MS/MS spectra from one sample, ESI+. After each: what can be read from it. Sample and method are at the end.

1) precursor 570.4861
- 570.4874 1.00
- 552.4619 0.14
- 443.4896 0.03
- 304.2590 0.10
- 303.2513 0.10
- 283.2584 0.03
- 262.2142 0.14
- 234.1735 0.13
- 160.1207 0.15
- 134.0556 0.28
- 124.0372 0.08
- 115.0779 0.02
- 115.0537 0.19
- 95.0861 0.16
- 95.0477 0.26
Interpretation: Tentative composition C35H65NNaO3+. Another ion of the same compound would help confirm this. Retention time: 642 s.

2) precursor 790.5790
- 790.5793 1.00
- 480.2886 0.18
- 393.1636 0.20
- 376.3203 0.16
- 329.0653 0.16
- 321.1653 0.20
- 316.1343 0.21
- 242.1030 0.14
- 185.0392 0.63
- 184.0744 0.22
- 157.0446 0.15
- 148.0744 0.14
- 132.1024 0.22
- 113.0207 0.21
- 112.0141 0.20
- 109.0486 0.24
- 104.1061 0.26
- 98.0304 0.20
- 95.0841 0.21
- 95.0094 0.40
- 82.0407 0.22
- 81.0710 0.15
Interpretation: Tentative composition C46H81NO7P+. This scan alone may not settle the call. Retention time: 641 s.

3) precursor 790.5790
- 790.5801 1.00 = C44H81NNaO9+ (precursor)
- 594.3942 0.05 = C31H57NNaO8+
- 495.3142 0.08
- 494.3083 0.07
- 480.2876 0.08
- 376.3158 0.08
- 363.3070 0.08
- 362.3019 0.53 = C21H41NNaO2+
- 203.0524 0.17 = C6H12NaO6+
- 186.0431 0.08
- 185.0414 0.20 = C6H10NaO5+
- 169.0491 0.05 = C8H9O4+
- 157.0466 0.06 = C5H10NaO4+
- 113.0208 0.23 = C3H6NaO3+
- 112.0119 0.15
- 97.0244 0.05
- 95.0857 0.05 = C7H11+
- 95.0102 0.15 = C3H4NaO2+
- 84.0172 0.19
- 83.0106 0.13 = C2H4NaO2+
- 81.0313 0.05 = C3H6NaO+
- 68.9949 0.07 = CH2NaO2+
Interpretation: Probably HexCer 38:3;O3, C44H81NO9, as [M+Na]+. Confidence 0.72. Retention time: 636 s.

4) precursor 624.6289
- 358.3597 0.04
- 342.3631 0.07
- 341.3600 0.38
- 340.3578 1.00 = C22H46NO+
- 312.2989 0.36
- 311.2951 0.48 = C20H39O2+
- 296.3309 0.04 = C20H42N+
- 282.8566 0.05
- 224.0897 0.03
- 169.1116 0.04
- 109.1009 0.04 = C8H13+
- 107.0826 0.04
- 102.0908 0.06 = C5H12NO+
- 95.0832 0.04
- 93.0683 0.07
- 88.0743 0.04
- 83.0850 0.06 = C6H11+
- 83.0490 0.04
- 71.0858 0.07 = C5H11+
- 69.0678 0.07
- 68.0493 0.05 = C4H6N+
- 57.0709 0.08
Interpretation: [M+H]+ of C40H81NO3; a weak lead is 2-[2-hydroxyethyl(octadecyl)amino]ethyl octadecanoate, CCCCCCCCCCCCCCCCCCN(CCO)CCOC(=O)CCCCCCCCCCCCCCCCC or something close to it. Likely class: Fatty Acyls. Confidence 0.69. Retention time: 640 s.
Possible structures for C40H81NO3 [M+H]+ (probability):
  2-[2-hydroxyethyl(octadecyl)amino]ethyl octadecanoate, CCCCCCCCCCCCCCCCCCN(CCO)CCOC(=O)CCCCCCCCCCCCCCCCC 0.69
  other 0.31

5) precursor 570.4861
- 570.4862 1.00 = C35H65NNaO3+ (precursor)
- 554.2585 0.06
- 552.4660 0.07
- 472.3868 0.07
- 375.3095 0.47
- 374.3008 0.08 = C22H41NNaO2+
- 370.0773 0.18
- 248.1966 0.20
- 137.0594 0.21 = C8H9O2+
- 120.0382 0.24
- 94.0256 0.15 = C3H5NNaO+
- 85.9802 0.07
- 81.0688 0.15
Interpretation: Tentative composition C35H65NNaO3+. Another ion of the same compound would help confirm this. Confidence 0.75. Retention time: 641 s.

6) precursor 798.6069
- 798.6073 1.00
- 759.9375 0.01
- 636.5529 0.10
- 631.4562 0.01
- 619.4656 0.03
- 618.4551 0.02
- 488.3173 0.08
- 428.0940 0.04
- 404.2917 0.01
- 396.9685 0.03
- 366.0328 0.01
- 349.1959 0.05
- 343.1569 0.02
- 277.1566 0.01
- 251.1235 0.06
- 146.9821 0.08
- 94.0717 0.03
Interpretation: A weak lead: HexCer 37:0;O4, C43H85NO10, [M+Na]+. Retention time: 640 s.

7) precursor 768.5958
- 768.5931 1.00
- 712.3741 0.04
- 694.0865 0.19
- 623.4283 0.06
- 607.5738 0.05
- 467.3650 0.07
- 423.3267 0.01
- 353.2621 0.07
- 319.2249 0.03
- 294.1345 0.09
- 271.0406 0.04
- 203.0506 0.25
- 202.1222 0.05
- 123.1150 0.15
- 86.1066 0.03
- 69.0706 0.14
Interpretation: Tentative composition C42H83NNaO9+. Retention time: 635 s.

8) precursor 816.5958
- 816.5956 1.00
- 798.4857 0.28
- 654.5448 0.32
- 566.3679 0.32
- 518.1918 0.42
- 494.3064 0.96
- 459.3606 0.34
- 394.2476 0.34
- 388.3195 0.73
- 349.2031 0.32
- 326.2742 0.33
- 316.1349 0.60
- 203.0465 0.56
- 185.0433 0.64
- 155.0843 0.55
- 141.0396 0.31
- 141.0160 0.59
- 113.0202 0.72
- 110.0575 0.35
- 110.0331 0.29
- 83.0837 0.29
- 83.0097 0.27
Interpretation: Neutral losses: C6H10O5 to 654.5448. Formula: undetermined. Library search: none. Retention time: 641 s.

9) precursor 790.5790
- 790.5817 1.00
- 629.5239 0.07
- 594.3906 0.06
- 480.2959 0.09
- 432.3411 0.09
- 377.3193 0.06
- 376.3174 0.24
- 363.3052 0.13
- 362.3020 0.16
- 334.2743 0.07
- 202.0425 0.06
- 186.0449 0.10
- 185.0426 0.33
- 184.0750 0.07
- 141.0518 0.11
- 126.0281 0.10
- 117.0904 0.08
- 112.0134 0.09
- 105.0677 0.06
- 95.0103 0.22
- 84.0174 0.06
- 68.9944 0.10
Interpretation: Formula: undetermined. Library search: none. Retention time: 638 s.

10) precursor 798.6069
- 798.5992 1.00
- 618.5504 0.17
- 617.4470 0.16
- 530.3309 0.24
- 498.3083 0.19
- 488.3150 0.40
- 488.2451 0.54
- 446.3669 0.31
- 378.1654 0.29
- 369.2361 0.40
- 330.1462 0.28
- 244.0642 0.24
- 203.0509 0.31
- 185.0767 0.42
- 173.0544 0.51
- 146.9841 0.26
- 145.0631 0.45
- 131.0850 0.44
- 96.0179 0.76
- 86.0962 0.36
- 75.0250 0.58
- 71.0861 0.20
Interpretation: Fragments with one fitting formula: 131.0850 C10H11+, 86.0962 C5H12N+, 71.0861 C5H11+. Possible markers: 86.0962 (leucine or isoleucine immonium). Formula: undetermined. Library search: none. Retention time: 640 s.

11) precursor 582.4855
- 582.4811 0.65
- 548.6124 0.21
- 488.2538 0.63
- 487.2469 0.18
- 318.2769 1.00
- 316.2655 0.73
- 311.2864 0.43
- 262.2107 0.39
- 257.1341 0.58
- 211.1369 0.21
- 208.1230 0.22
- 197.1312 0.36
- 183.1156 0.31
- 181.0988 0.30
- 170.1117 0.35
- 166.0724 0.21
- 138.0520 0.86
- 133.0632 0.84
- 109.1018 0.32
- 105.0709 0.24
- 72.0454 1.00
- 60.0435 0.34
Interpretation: Fragments with one fitting formula: 109.1018 C8H13+, 60.0435 C2H6NO+. Formula: undetermined. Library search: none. Retention time: 637 s.

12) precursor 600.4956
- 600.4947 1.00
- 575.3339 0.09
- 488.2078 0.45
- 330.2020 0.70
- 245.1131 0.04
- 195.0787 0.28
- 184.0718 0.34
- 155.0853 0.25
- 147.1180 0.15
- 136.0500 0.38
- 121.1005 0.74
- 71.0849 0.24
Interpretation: Fragments with one fitting formula: 155.0853 C12H11+, 121.1005 C9H13+, 71.0849 C5H11+. Formula: undetermined. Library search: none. Retention time: 639 s.

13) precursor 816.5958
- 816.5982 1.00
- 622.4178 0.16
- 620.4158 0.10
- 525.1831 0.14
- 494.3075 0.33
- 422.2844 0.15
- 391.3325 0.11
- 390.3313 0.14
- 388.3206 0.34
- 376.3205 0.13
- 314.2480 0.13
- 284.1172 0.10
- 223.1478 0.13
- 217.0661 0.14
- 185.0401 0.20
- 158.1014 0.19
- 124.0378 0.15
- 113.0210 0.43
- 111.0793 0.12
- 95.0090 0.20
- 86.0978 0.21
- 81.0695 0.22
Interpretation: Fragments with one fitting formula: 81.0695 C6H9+. Formula: undetermined. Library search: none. Retention time: 643 s.

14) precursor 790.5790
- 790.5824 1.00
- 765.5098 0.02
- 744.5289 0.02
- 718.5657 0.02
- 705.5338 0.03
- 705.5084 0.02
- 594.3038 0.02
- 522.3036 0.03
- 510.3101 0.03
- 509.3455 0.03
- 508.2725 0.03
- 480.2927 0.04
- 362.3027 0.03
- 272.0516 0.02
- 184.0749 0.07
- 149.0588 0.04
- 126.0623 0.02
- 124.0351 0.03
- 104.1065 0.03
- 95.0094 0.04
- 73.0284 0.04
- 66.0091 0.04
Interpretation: Fragments with one fitting formula: 104.1065 C5H14NO+, 73.0284 C3H5O2+. Possible markers: 104.1065 (choline). Formula: undetermined. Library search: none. Retention time: 642 s.

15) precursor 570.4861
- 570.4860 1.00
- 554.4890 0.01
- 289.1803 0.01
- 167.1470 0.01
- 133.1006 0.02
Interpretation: Tentative composition C35H65NNaO3+. Another ion of the same compound would help confirm this. Retention time: 641 s.

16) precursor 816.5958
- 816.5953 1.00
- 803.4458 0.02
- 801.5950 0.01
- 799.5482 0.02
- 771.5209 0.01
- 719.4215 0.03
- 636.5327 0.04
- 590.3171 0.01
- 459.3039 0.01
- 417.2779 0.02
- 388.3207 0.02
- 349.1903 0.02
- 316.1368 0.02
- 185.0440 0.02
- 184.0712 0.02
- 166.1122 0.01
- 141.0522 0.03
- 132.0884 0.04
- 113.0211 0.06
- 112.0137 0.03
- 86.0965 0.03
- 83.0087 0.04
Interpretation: Neutral losses: C6H12O6 to 636.5327. Fragments with one fitting formula: 86.0965 C5H12N+. Formula: undetermined. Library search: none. Retention time: 637 s.

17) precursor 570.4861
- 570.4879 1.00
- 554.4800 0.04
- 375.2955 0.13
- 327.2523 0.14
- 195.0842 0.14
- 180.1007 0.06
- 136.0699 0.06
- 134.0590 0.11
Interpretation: Tentative composition C35H65NNaO3+. Another ion of the same compound would help confirm this. Retention time: 643 s.

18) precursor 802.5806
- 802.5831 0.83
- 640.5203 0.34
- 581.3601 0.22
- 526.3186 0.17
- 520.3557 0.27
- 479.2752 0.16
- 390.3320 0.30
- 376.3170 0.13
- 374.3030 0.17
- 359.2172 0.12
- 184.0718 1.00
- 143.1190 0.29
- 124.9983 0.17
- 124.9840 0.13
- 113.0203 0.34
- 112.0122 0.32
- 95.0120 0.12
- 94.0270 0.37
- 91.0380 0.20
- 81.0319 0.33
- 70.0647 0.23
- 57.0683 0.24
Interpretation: Fragments with one fitting formula: 95.0120 C5H3O2+, 91.0380 C3H7O3+, 70.0647 C4H8N+. Possible markers: 70.0647 (proline immonium). Formula: undetermined. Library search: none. Retention time: 636 s.

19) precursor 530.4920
- 488.2290 0.07
- 473.2290 0.21
- 234.1189 0.11
- 133.0999 0.44
- 112.0748 0.04 = C6H10NO+
- 108.0796 0.21
- 105.0994 0.03
- 105.0679 0.16
- 96.0885 0.10
- 95.0858 0.11 = C7H11+
- 86.0578 0.35
- 81.0690 0.66 = C6H9+
- 79.0535 0.50 = C6H7+
- 69.0681 0.37
- 67.0549 0.17 = C5H7+
- 58.0727 0.15
- 57.0692 1.00 = C4H9+
- 55.0537 0.58 = C4H7+
Interpretation: The ion is C35H64NO2+. This scan alone may not settle the call. Confidence 0.92. Retention time: 642 s.

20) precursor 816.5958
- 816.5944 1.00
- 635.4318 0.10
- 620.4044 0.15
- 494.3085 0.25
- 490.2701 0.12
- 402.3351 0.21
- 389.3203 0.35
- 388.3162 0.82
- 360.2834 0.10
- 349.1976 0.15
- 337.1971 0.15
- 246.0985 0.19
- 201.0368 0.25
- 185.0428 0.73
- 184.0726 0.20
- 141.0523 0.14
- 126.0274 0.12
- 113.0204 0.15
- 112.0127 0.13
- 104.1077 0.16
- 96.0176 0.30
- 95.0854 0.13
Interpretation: Fragments with one fitting formula: 104.1077 C5H14NO+, 95.0854 C7H11+. Possible markers: 104.1077 (choline). Formula: undetermined. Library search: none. Retention time: 637 s.

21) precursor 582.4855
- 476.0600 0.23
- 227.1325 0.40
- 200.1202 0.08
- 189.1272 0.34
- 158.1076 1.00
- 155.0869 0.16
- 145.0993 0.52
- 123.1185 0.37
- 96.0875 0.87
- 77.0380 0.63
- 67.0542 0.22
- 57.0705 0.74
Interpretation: Fragments with one fitting formula: 77.0380 C6H5+, 67.0542 C5H7+, 57.0705 C4H9+. Formula: undetermined. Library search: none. Retention time: 637 s.

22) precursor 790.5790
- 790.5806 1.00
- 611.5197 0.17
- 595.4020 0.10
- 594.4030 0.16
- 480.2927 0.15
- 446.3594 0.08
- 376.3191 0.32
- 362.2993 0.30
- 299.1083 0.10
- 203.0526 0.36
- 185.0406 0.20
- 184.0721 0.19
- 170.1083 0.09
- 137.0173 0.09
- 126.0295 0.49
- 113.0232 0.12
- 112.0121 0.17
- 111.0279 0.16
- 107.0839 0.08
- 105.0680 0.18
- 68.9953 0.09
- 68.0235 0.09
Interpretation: Fragments with one fitting formula: 113.0232 C5H5O3+, 68.0235 C2H2N3+. Formula: undetermined. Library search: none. Retention time: 640 s.

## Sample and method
Source: Tunicata
Instrument: 6545 Q-TOF LC/MS
Preparation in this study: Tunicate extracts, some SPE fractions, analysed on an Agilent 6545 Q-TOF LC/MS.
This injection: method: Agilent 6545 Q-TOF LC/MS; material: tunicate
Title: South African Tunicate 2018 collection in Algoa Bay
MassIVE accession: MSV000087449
